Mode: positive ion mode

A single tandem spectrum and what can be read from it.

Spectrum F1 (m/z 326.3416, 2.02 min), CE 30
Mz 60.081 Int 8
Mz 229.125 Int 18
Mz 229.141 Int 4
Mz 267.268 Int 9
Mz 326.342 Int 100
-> Best ion formula, uncertain: C21H44NO+.
